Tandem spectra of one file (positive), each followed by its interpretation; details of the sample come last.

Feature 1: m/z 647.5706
81.069	1 (C6H9+)
145.102	2 (C11H13+)
159.116	1
173.134	1 (C13H17+)
229.211	2
263.233	3
265.273	1
279.229	4
325.287	1 (C24H37+)
359.288	1
367.335	15 (C27H43+)
367.349	5
369.351	10 (C27H45+)
371.289	1
385.345	10 (C27H45O+)
453.363	6
529.551	3
647.577	100 (C45H75O2+ precursor)
ID: Likely formula C45H74O2 ([M+H]+, ion C45H75O2+). This scan alone may not settle the call. (p = 0.73). Retention time: 9.9 min.

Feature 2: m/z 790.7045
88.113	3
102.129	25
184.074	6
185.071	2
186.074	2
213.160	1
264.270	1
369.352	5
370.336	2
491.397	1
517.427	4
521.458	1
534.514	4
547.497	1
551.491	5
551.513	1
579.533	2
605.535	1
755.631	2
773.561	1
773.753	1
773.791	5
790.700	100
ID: Low-mass fragments fit 102.129 C6H16N+, 88.113 C5H14N+. Formula: undetermined. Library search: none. Retention time: 9.9 min.

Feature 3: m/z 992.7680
88.117	2
102.130	1
116.144	1
313.294	2
333.203	2
365.246	1 (C25H33O2+)
369.354	7 (C27H45+)
385.287	4 (C29H37+)
600.504	3 (C38H66NO4+)
631.555	3
631.589	2 (C38H79O6+)
647.509	13 (C43H67O4+)
647.542	1 (C44H71O3+)
664.428	2
671.489	4
677.545	2
695.513	2
695.576	1 (C49H75O2+)
798.654	1 (C57H84NO+)
929.532	3
932.515	1
957.601	1
957.773	1
957.811	5
975.745	5 (C65H99O6+ (loss of NH3))
975.791	11
989.559	3
992.767	100 (C65H102NO6+ precursor)
ID: Ion formula probably C65H102NO6+. Likely class: Glycerolipids. (p = 0.76). Retention time: 9.9 min.

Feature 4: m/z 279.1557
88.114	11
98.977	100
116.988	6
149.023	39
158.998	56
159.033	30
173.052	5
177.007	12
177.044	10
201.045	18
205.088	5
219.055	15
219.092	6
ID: Likely calcium adduct ion: CaC10H27N2O4+. (p = 0.73). Retention time: 9.9 min.

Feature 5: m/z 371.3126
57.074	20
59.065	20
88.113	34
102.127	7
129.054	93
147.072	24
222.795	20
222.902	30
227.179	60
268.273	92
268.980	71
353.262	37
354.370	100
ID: Low-mass fragments fit 102.127 C6H16N+, 88.113 C5H14N+. Formula: undetermined. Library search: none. Retention time: 10.1 min.

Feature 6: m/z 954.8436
88.113	1
102.129	16
369.349	1 (C27H45+)
629.507	1
650.583	1 (C44H76NO2+)
847.524	1
937.742	6
954.831	100
ID: Ion formula probably C61H112NO6+. This scan alone may not settle the call. (p = 0.76). Retention time: 10.1 min.

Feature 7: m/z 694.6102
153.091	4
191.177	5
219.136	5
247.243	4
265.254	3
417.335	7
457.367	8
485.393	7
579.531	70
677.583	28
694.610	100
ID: Precursor loses NH3 to 677.583. Ranked ion formulas (unconfirmed): C41H80N3O5+ (74% of fragment height). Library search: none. Retention time: 10.2 min.

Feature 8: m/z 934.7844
264.268	2 (C18H34N+)
369.363	1
587.512	1
589.517	12 (C38H69O4+)
601.512	4
612.602	5
613.518	1 (C40H69O4+)
615.530	1
630.609	1
632.634	1 (C42H82NO2+)
635.503	4 (C42H67O4+)
637.515	5 (C42H69O4+)
647.499	2
649.509	1
852.712	6 (C54H94NO6+ (loss of C6H10))
916.844	22
917.765	6 (C60H101O6+ (loss of NH3))
934.781	100 (C60H104NO6+ precursor)
ID: Composition C60H104NO6+; not identified further. Likely class: Glycerolipids. (p = 0.99). Retention time: 10.2 min.

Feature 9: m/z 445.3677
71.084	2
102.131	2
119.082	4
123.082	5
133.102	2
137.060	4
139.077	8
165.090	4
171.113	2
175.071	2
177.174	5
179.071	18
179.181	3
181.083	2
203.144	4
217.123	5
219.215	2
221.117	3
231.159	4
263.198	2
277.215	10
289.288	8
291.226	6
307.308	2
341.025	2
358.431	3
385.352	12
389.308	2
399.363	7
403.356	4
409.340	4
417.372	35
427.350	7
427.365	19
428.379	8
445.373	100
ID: Precursor loses CH2O2 to 399.363. Low-mass fragments fit 133.102 C10H13+, 123.082 C8H11O+. Formula: undetermined. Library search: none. Retention time: 10.2 min.

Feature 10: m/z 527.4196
135.117	4 (C10H15+)
147.117	5 (C11H15+)
159.077	15 (C6H11N2O3+)
161.132	5 (C12H17+)
369.351	100
527.424	16 (C33H55N2O3+ precursor)
ID: Ion formula probably C33H55N2O3+. (p = 0.58). Retention time: 10.3 min.

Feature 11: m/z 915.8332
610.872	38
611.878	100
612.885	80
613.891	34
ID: Ion formula probably C59H111O6+. This ion alone may not settle the call. Some main peaks are unassigned, so the spectrum may be mixed. Retention time: 10.5 min.

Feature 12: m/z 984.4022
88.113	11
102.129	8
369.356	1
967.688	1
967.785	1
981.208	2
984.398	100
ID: Low-mass fragments fit 102.129 C6H16N+, 88.113 C5H14N+. Formula: undetermined. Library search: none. Retention time: 10.5 min.

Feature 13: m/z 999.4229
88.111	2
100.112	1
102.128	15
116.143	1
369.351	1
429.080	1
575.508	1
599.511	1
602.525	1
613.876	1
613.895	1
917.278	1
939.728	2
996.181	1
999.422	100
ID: Low-mass fragments fit 116.143 C7H18N+, 102.128 C6H16N+, 100.112 C6H14N+, 88.111 C5H14N+. Formula: undetermined. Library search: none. Retention time: 10.5 min.

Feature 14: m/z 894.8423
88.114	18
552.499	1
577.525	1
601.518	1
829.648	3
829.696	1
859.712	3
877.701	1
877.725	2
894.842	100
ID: Ion formula probably C56H112NO6+. This scan alone may not settle the call. Retention time: 10.6 min.

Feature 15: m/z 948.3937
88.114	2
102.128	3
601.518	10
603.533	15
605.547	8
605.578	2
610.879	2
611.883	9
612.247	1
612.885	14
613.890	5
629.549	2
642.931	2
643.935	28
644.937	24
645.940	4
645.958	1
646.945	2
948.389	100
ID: Low-mass fragments fit 102.128 C6H16N+, 88.114 C5H14N+. Formula: undetermined. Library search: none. Retention time: 10.7 min.

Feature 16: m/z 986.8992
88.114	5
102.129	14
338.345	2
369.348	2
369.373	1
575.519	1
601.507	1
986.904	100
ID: Ion formula probably C63H120NO6+. This scan alone may not settle the call. Retention time: 10.7 min.

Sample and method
Source: Rattus norvegicus
Sample: method: reversed phase LC-QTOF; feeding state: Fed; material: plasma; genotype: high capacity runner; treatment: caloric restriction 40%; time: 52 weeks of diet
Title: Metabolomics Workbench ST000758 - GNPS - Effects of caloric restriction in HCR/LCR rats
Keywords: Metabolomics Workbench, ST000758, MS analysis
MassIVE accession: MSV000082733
